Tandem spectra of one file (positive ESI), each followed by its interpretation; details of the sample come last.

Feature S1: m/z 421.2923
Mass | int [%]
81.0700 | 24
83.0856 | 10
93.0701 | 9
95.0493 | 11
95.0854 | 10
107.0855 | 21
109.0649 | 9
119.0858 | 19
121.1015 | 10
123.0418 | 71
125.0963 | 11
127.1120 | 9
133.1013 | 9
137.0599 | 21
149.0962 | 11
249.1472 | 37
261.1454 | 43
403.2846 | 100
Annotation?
Low-mass fragments fit 149.0962 C10H13O+, 133.1013 C10H13+, 127.1120 C8H15O+, 125.0963 C8H13O+, 119.0858 C9H11+, 109.0649 C7H9O+, 107.0855 C8H11+, 95.0854 C7H11+, 95.0493 C6H7O+, 93.0701 C7H9+, 83.0856 C6H11+, 81.0700 C6H9+. No formula scored well. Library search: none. Retention time: 285 s.

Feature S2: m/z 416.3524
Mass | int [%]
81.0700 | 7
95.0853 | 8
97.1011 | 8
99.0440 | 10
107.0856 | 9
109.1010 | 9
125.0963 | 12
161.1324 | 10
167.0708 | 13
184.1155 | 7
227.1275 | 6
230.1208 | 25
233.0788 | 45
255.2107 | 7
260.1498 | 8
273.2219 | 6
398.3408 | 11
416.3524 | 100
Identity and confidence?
Ion formula C27H46NO2+; adduct and structure open. A better scan would help confirm this. Retention time: 285 s.
Fragment ions: m/z 416.3524 precursor; m/z 398.3408 C27H44NO+ (H2O lost); m/z 273.2219 C19H29O+ (C8H17NO lost); m/z 255.2107 C19H27+ (C8H19NO2 lost); m/z 161.1324 C12H17+; m/z 125.0963 C8H13O+; m/z 109.1010 C8H13+; m/z 107.0856 C8H11+; m/z 99.0440 C5H7O2+; m/z 97.1011 C7H13+; m/z 95.0853 C7H11+; m/z 81.0700 C6H9+

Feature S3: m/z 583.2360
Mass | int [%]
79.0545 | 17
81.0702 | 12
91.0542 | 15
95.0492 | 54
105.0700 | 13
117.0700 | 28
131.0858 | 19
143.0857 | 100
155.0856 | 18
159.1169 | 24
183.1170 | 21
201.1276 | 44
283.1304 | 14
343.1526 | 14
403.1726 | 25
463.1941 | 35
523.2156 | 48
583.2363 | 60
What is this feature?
Best ion formula, uncertain: C26H40NaO13+. Retention time: 284 s.
Fragment ions: m/z 583.2363 precursor; m/z 523.2156 C24H36NaO11+ (C2H4O2 lost); m/z 463.1941 C22H32NaO9+ (C4H8O4 lost); m/z 403.1726 C20H28NaO7+ (C6H12O6 lost); m/z 343.1526 C18H24NaO5+; m/z 283.1304 C16H20NaO3+; m/z 201.1276 C14H17O+; m/z 183.1170 C14H15+; m/z 159.1169 C12H15+; m/z 155.0856 C12H11+; m/z 143.0857 C11H11+; m/z 131.0858 C10H11+; m/z 117.0700 C9H9+; m/z 105.0700 C8H9+; m/z 95.0492 C6H7O+; m/z 91.0542 C7H7+; m/z 81.0702 C6H9+; m/z 79.0545 C6H7+

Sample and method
Organism: Homo sapiens
Acquired on: Q Exactive
Sample metadata: extract: 90% ethanol; swab type: S3; method: C18 RP-UHPLC Q Exactive positive; material: feces
Dataset: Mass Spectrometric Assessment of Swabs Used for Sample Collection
Tags: Swab, metabolomics, GNPS, feces
